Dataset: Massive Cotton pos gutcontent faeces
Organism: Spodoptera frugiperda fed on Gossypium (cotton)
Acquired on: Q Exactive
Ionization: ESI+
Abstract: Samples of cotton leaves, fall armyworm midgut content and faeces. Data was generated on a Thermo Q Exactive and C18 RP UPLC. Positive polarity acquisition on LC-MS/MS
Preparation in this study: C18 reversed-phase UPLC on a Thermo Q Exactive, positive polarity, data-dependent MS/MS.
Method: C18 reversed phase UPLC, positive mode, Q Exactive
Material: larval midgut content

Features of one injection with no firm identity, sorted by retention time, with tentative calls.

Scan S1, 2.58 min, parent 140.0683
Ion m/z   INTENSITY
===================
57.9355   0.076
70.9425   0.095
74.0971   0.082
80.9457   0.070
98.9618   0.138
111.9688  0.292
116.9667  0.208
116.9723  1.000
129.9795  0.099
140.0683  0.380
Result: Reads as inorganic or metal-containing ion. Estimated probability 0.80.

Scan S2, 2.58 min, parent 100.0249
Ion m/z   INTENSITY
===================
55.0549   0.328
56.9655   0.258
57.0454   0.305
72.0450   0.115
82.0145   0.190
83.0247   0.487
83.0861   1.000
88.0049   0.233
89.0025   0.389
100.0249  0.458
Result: Mass differences fit H2O to 82.0145. Formula: undetermined. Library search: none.

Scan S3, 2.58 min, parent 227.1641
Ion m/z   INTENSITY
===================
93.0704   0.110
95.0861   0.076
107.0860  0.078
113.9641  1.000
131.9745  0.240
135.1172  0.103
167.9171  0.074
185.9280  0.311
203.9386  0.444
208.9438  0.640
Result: Tentative composition C13H23O3+. Much of the strong signal is not assigned to this ion.

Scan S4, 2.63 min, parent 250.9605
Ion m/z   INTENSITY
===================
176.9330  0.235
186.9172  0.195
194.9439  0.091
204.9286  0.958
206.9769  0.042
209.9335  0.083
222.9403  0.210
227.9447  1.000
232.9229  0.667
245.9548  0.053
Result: Reads as inorganic or metal-containing ion. Estimated probability 0.80.

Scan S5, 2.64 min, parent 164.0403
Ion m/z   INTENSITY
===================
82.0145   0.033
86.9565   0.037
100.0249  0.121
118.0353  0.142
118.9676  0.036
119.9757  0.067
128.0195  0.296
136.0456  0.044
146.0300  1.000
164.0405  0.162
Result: Mass differences fit H2O to 146.0300, 2 H2O to 128.0195, CH2O2 to 118.0353, CH2O2 + H2O to 100.0249. Formula: undetermined. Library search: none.

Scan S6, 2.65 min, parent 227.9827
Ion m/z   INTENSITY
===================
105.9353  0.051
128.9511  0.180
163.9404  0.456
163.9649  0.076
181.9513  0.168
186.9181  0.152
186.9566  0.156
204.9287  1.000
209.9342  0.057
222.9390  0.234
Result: Reads as inorganic or metal-containing ion. Estimated probability 0.80.

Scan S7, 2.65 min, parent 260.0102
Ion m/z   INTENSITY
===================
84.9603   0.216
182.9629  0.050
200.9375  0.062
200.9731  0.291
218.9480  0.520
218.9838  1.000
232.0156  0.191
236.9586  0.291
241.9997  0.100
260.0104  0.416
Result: Reads as inorganic or metal-containing ion. Estimated probability 0.80.

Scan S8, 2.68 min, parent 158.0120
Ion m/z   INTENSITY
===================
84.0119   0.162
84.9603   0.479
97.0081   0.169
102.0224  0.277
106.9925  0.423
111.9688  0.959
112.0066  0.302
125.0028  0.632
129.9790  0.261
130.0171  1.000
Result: Mass differences fit CO to 130.0171, CH2O2 to 112.0066, C2H2O3 to 84.0119. Formula: undetermined. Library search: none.

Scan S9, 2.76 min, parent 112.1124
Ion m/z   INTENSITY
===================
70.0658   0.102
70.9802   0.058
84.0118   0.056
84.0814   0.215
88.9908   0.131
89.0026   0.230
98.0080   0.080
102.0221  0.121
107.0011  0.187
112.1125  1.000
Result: Tentative composition C7H14N+. The call may need more than this one scan.

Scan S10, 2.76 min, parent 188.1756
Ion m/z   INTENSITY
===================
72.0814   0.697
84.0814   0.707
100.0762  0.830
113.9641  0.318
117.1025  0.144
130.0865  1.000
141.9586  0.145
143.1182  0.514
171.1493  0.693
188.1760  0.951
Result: Ion formula C9H22N3O+; adduct and structure open. Class: Carboximidic acids and derivatives. Estimated probability 1.00.
Peak assignments: m/z 72.0814 C4H10N+; m/z 84.0814 C5H10N+; m/z 100.0762 C5H10NO+ (loss of C4H12N2); m/z 117.1025 C5H13N2O+ (loss of C4H9N); m/z 143.1182 C7H15N2O+ (loss of C2H7N); m/z 171.1493 C9H19N2O+ (loss of NH3); m/z 188.1760 C9H22N3O+ precursor

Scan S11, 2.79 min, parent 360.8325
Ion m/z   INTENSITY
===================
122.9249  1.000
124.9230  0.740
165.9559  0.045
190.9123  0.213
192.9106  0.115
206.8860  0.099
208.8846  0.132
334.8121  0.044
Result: Reads as inorganic or metal-containing ion. Estimated probability 0.80.

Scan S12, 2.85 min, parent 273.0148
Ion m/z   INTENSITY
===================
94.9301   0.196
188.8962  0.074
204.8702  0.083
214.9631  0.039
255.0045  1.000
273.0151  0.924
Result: Mass differences fit H2O to 255.0045. Ranked ion formulas (unconfirmed): C13H9N2OS2+, score 0.19. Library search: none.

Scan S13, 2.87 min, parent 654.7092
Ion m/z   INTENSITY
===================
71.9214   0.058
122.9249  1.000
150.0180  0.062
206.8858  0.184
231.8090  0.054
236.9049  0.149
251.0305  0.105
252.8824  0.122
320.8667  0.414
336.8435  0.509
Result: Reads as inorganic or metal-containing ion. Estimated probability 0.65.

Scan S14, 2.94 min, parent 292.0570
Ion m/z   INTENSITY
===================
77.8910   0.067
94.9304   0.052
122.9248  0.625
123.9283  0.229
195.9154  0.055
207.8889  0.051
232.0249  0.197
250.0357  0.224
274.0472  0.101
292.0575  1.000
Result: Reads as inorganic or metal-containing ion. Estimated probability 0.80.

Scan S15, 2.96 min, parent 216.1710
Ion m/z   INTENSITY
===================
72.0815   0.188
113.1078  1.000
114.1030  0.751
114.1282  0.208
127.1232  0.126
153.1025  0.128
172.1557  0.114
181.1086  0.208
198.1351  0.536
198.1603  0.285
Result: Tentative composition C10H22N3O2+. Estimated probability 0.58.
Peak assignments: m/z 72.0815 C4H10N+; m/z 113.1078 C6H13N2+; m/z 114.1030 C5H12N3+; m/z 114.1282 C7H16N+; m/z 127.1232 C7H15N2+ (loss of C3H7NO2); m/z 153.1025 C8H13N2O+ (loss of C2H9NO); m/z 198.1603 C10H20N3O+ (loss of H2O)

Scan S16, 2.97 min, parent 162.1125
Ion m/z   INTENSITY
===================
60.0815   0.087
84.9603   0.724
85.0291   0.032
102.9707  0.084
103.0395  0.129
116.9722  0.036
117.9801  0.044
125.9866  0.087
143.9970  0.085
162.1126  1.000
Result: Ion formula C7H16NO3+; adduct and structure open.

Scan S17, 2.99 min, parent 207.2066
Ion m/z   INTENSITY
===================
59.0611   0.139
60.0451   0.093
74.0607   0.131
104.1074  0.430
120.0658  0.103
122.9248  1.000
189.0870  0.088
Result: Low-mass fragments fit 104.1074 C5H14NO+. Possible markers: 104.1074 (choline). Formula: undetermined. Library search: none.

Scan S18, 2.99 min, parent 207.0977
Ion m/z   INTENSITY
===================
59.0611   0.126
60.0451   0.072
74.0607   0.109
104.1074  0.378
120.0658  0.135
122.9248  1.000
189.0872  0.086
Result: Likely formula C7H14N2O5 ([M+H]+, ion C7H15N2O5+). Much of the strong signal is not assigned to this ion.

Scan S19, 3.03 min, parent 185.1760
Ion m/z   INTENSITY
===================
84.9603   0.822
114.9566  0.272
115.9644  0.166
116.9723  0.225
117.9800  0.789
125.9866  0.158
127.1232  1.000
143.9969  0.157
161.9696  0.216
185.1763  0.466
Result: Tentative composition C9H21N4+. May be an in-source fragment. Much of the strong signal is not assigned to this ion.

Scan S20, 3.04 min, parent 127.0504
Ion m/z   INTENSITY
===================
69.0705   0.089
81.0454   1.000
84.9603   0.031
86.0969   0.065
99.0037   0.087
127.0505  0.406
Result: Likely formula C5H6N2O2 ([M+H]+, ion C5H7N2O2+). A better scan would help confirm this. Estimated probability 0.85.
Peak assignments: m/z 81.0454 C4H5N2+ (loss of CH2O2); m/z 127.0505 C5H7N2O2+ precursor
Chance of each structure for C5H6N2O2 [M+H]+: 4-imidazoleacetic acid, O=C(O)Cc1cnc[nH]1 0.37; 1-Imidazoleacetic acid, O=C(O)Cn1ccnc1 0.19; not listed 0.44

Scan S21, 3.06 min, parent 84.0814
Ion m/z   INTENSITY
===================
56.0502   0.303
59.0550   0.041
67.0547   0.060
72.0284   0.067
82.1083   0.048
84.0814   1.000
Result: Tentative composition C5H10N+. Estimated probability 0.78.
Peak assignments: m/z 56.0502 C3H6N+ (loss of C2H4); m/z 67.0547 C5H7+ (loss of NH3); m/z 84.0814 C5H10N+ precursor
Chance of each structure for C5H9N [M+H]+: 1,2,3,6-Tetrahydropyridine, C1=CCNCC1 0.05; 2-methyl-3-methylideneazetidine, C=C1CNC1C 0.05; 2-Methylbutyronitrile, CCC(C)C#N 0.04; not listed 0.86

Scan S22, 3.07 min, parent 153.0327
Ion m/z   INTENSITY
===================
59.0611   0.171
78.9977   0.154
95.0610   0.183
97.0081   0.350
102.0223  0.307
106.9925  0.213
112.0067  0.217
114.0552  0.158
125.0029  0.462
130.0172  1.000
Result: Reads as metal adduct ion. Estimated probability 0.53.

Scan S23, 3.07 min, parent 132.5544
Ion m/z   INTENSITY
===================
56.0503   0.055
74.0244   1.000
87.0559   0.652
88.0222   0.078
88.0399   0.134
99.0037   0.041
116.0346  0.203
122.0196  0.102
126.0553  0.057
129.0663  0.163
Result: Formula: undetermined. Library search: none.

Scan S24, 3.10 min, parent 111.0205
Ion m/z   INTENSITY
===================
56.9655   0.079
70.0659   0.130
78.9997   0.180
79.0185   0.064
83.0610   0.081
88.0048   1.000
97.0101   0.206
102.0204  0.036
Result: Formula: undetermined. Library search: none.

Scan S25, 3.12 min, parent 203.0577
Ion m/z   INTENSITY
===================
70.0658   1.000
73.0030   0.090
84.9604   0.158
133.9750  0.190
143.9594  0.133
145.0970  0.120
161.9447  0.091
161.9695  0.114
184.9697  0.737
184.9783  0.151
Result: Low-mass fragments fit 70.0658 C4H8N+. Possible markers: 70.0658 (proline immonium). Formula: undetermined. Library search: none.

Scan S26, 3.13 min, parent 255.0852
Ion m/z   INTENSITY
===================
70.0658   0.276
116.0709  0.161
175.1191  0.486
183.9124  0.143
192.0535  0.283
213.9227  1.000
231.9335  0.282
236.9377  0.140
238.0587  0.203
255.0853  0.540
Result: Ion formula C6H16N4O5P+; adduct and structure open.

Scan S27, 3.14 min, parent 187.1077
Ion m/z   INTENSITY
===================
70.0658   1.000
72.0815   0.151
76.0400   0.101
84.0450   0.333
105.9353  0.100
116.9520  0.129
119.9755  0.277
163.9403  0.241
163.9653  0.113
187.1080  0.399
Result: Tentative composition C8H15N2O3+. Estimated probability 0.63.
Peak assignments: m/z 70.0658 C4H8N+; m/z 72.0815 C4H10N+; m/z 76.0400 C2H6NO2+; m/z 84.0450 C4H6NO+; m/z 187.1080 C8H15N2O3+ precursor

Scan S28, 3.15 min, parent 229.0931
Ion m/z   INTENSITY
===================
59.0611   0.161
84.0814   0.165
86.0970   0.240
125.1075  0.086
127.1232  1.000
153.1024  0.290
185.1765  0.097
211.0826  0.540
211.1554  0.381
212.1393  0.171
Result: Tentative composition C8H13N4O4+. Another ion of the same compound would help confirm this.

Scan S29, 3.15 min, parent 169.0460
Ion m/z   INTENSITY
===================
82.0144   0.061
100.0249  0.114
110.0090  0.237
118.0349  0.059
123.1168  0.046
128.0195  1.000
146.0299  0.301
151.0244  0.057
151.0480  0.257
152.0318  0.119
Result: Likely magnesium adduct ion: MgC5H9N2O3+. Estimated probability 0.93.

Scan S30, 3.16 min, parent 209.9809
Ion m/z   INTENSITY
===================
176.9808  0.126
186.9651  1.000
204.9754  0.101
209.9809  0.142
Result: Reads as inorganic or metal-containing ion. Estimated probability 0.80.

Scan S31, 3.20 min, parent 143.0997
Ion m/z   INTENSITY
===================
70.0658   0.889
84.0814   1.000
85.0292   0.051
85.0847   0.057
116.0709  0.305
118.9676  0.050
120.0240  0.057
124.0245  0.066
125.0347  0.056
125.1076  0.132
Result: Formula: undetermined. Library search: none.

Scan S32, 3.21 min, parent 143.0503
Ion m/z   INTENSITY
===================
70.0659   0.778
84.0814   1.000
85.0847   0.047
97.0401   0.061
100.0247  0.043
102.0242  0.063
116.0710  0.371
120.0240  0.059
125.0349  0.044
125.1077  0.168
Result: Low-mass fragments fit 70.0659 C4H8N+. Possible markers: 70.0659 (proline immonium). Formula: undetermined. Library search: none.

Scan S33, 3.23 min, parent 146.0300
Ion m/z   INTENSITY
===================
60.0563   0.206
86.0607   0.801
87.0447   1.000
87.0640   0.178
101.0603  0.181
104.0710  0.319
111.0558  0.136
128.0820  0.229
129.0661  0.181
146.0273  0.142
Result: Formula: undetermined. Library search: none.

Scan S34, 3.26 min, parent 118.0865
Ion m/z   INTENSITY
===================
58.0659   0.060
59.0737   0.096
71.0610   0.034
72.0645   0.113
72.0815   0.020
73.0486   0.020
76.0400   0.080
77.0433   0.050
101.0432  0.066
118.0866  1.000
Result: Ion formula C5H12NO2+; adduct and structure open.
